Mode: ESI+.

{"spectrum": "F1", "precursor_mz": 234.1124, "charge_state": "1+", "mz_values": [56.050,70.065,74.060,84.081,86.096,99.895,132.080,132.102,144.081,187.144,215.089,217.098,234.112], "intensity_values": [11.3,5.8,100.0,4.6,25.3,4.3,9.9,10.0,6.3,23.1,43.2,4.9,10.6], "label": ["C3H6N+","C4H8N+","C3H8NO+","C5H10N+","C5H12N+","","C9H10N+","","C10H10N+","","","","C13H16NO3+ (precursor)"]}
Best ion formula, uncertain: C13H16NO3+. Another ion of the same compound would help confirm this. RT 0.6 min.

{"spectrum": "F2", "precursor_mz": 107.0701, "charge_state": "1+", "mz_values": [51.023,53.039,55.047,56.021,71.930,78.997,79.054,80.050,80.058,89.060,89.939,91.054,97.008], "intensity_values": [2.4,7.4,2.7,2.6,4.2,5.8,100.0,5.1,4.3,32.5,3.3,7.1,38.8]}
Composition C4H11O3+; not identified further. Much of the strong signal is not assigned to this ion. RT 0.6 min.

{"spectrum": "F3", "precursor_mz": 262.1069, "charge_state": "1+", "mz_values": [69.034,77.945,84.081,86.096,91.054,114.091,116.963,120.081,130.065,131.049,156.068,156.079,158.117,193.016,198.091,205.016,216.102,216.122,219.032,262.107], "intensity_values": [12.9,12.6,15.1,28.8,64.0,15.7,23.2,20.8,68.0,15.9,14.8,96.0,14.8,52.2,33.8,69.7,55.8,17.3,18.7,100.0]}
Best ion formula, uncertain: C14H16NO4+. Another ion of the same compound would help confirm this. RT 0.6 min.

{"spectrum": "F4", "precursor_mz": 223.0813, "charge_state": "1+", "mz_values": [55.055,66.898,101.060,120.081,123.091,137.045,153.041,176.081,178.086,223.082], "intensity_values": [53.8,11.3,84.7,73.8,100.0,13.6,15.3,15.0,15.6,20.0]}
By mass alone: 123.091 C7H11N2+, 101.060 C5H9O2+, 55.055 C4H7+. RT 0.6 min.

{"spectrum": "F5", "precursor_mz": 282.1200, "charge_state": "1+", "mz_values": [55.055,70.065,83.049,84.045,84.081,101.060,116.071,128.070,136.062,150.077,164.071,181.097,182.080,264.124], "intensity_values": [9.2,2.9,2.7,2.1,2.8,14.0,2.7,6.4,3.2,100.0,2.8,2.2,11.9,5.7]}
Mass differences fit C5H8O4 to 150.077. By mass alone: 150.077 C6H8N5+, 128.070 C6H10NO2+, 101.060 C5H9O2+, 55.055 C4H7+. Ranked ion formulas (unconfirmed): C11H16N5O4+ 0.37. RT 0.5 min.

{"spectrum": "F6", "precursor_mz": 209.1018, "charge_state": "1+", "mz_values": [55.055,59.050,70.065,77.060,83.049,87.044,89.060,94.017,101.060,103.039,103.076,108.081,109.084,110.060,149.059,159.126,163.096], "intensity_values": [40.9,19.2,3.8,7.3,11.4,77.6,20.0,4.2,55.9,75.8,7.5,71.8,6.4,100.0,18.7,5.5,30.9], "label": ["C4H7+","C3H7O+","","C3H9O2+","C5H7O+","C4H7O2+","C4H9O2+","","C5H9O2+","C4H7O3+","C5H11O2+","","","","","","C7H15O4+"]}
Composition C8H17O6+; not identified further. RT 0.6 min.

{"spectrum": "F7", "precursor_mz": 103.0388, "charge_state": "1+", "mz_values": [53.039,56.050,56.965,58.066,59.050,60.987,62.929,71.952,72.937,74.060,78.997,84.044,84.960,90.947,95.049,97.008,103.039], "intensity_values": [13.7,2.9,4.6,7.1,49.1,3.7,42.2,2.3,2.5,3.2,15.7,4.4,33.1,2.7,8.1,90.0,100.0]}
Likely formula C4H6O3 ([M+H]+, ion C4H7O3+). RT 0.6 min.

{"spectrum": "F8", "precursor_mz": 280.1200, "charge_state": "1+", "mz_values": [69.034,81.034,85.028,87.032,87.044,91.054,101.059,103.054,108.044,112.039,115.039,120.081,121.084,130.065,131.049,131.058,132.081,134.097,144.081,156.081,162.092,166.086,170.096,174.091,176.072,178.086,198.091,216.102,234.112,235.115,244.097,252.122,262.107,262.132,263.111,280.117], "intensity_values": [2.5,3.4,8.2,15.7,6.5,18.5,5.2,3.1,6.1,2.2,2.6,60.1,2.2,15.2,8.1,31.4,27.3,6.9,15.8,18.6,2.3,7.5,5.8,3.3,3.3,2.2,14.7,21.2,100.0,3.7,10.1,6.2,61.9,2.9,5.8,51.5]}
Likely metal adduct ion. RT 0.5 min.

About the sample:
Species: Homo sapiens
Instrument: Q Exactive
Treatment: baseline (normal sleep)
Extract: ethanol-water (9:1)
Time: visit 2
Method: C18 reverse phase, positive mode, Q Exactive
Material: stool
Data set: ONR Primary - Stool
Tags: metabolomics, GNPS, Humans, Sleep
